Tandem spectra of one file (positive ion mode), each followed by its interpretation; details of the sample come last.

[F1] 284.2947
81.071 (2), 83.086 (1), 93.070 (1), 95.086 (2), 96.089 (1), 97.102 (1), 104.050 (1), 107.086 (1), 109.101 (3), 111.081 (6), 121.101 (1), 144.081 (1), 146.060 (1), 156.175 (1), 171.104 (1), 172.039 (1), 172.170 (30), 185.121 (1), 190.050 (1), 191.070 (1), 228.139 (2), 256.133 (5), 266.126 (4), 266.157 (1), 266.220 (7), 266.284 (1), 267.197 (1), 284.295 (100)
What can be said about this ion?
C18H38NO+; most likely C18H37NO as [M+H]+. No structure assigned. Confidence 0.81. Elutes at 9.8 min.
Fragment ions: 81.071 = C6H9+; 95.086 = C7H11+; 109.101 = C8H13+; 111.081 = C7H11O+; 172.170 = C10H22NO+; 284.295 = C18H38NO+ (precursor)
Possible structures for C18H37NO [M+H]+ (probability): 0.09 N-(6-methylheptyl)decanamide, CCCCCCCCCC(=O)NCCCCCC(C)C; 0.03 N-octyldecanamide, CCCCCCCCCC(=O)NCCCCCCCC; 0.88 other

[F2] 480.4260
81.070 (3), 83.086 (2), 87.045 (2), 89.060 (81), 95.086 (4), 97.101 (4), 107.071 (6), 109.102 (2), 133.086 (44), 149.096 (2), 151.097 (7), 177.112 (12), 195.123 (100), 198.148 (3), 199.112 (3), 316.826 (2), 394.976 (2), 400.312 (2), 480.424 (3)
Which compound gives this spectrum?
Best ion formula, uncertain: C26H58NO6+. Confidence 0.50. Elutes at 11.5 min.
Fragment ions: 107.071 = C4H11O3+; 151.097 = C6H15O4+; 195.123 = C8H19O5+; 480.424 = C26H58NO6+ (precursor)
Possible structures for C26H54O6 [M+NH4]+ (probability): 0.10 2-[2-[2-[2-(2-hexadecoxyethoxy)ethoxy]ethoxy]ethoxy]ethanol, CCCCCCCCCCCCCCCCOCCOCCOCCOCCOCCO; 0.90 other

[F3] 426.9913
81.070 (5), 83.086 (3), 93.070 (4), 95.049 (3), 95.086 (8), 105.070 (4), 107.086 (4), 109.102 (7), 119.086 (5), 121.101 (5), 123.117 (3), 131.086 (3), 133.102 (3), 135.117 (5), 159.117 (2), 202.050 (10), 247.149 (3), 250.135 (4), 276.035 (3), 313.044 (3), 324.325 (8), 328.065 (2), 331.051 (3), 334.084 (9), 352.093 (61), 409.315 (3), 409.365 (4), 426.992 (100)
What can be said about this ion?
Small ions: 135.117 C10H15+, 133.102 C10H13+, 131.086 C10H11+, 121.101 C9H13+, 119.086 C9H11+, 109.102 C8H13+, 107.086 C8H11+, 105.070 C8H9+, 95.086 C7H11+, 93.070 C7H9+, 83.086 C6H11+, 81.070 C6H9+. Elutes at 11.0 min.

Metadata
Source given for the study: environmental samples
MS platform: Q Exactive
Preparation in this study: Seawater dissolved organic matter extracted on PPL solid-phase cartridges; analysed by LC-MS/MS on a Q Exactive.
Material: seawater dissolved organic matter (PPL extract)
Extract: PPL solid phase extraction
Setting: coastal survey (MBHUI)
Study: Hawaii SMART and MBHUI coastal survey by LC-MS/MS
Tags: DOM, Hawaii, Non-targeted LC-MS/MS
Accession: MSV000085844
